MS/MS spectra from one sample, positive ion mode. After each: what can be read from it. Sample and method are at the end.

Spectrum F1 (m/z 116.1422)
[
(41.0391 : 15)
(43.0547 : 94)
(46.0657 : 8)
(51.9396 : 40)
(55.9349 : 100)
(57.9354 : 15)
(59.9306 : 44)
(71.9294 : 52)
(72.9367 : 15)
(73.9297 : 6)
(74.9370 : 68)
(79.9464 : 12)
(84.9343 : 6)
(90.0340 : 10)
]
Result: Low-mass fragments fit 46.0657 C2H8N+, 43.0547 C3H7+. No formula scored well. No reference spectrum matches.

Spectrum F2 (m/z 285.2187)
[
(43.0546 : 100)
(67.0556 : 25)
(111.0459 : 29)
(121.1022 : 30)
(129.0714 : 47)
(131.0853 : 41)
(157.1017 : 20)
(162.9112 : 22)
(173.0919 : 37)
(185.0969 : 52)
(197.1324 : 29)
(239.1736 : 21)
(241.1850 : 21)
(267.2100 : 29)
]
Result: Low-mass fragments fit 121.1022 C9H13+, 43.0546 C3H7+. No formula scored well. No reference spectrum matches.

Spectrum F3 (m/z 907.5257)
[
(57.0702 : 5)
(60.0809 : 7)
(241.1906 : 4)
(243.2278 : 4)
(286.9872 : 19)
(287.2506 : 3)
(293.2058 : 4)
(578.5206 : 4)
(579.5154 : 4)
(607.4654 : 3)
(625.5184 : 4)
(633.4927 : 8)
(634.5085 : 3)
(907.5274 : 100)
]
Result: Low-mass fragments fit 60.0809 C3H10N+, 57.0702 C4H9+. No formula scored well. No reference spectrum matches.

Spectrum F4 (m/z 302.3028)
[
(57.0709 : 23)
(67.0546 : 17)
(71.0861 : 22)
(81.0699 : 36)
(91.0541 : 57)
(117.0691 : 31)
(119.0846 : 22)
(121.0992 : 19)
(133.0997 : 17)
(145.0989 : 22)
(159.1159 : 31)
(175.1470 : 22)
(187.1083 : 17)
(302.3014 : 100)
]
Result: Low-mass fragments fit 91.0541 C7H7+, 81.0699 C6H9+, 71.0861 C5H11+, 67.0546 C5H7+, 57.0709 C4H9+. Often a marker: 91.0541 (benzyl or tropylium); isomers are possible. No formula scored well. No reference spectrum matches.

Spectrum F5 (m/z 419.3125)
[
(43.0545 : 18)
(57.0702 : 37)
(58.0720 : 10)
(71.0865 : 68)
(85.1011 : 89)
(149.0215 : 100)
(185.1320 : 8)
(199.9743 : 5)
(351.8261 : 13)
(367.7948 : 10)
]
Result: Ion formula probably C26H43O4+. The call may need more than this one scan.
Annotated peaks: 43.0545 C3H7+ | 57.0702 C4H9+ | 71.0865 C5H11+ | 85.1011 C6H13+ | 185.1320 C14H17+
Structure candidates for C26H42O4 [M+H]+, most likely first: Diisononyl phthalate, CC(C)CCCCCCOC(=O)c1ccccc1C(=O)OCCCCCCC(C)C 0.16 | Maxacalcitol, C=C1C(=CC=C2CCCC3(C)C2CCC3C(C)OCCC(C)(C)O)CC(O)CC1O 0.12 | Bis(3,5,5-trimethylhexyl) phthalate, CC(CCOC(=O)c1ccccc1C(=O)OCCC(C)CC(C)(C)C)CC(C)(C)C 0.05 | Dinonyl phthalate, CCCCCCCCCOC(=O)c1ccccc1C(=O)OCCCCCCCCC 0.04 | not listed 0.63

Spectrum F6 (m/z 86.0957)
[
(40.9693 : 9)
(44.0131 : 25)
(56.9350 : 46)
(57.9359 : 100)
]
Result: The ion is C5H12N+. A better scan would help confirm this. Some main peaks are unassigned, so the spectrum may be mixed.

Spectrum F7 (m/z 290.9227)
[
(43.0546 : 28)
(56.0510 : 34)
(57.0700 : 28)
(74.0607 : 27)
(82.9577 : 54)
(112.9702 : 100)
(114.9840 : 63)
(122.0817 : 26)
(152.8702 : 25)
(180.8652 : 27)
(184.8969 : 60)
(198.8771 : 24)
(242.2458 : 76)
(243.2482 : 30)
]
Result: Low-mass fragments fit 74.0607 C3H8NO+, 57.0700 C4H9+, 43.0546 C3H7+. No formula scored well. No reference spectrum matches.

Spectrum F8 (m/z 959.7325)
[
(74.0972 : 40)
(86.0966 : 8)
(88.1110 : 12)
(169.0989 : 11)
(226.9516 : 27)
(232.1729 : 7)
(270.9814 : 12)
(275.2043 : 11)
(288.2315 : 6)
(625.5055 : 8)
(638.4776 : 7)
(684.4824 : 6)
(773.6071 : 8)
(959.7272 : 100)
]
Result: Low-mass fragments fit 88.1110 C5H14N+, 86.0966 C5H12N+, 74.0972 C4H12N+. Often a marker: 86.0966 (leucine or isoleucine immonium); isomers are possible. No formula scored well. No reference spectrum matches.

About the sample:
Species: Homo sapiens
MS platform: 6545 Q-TOF LC/MS
Study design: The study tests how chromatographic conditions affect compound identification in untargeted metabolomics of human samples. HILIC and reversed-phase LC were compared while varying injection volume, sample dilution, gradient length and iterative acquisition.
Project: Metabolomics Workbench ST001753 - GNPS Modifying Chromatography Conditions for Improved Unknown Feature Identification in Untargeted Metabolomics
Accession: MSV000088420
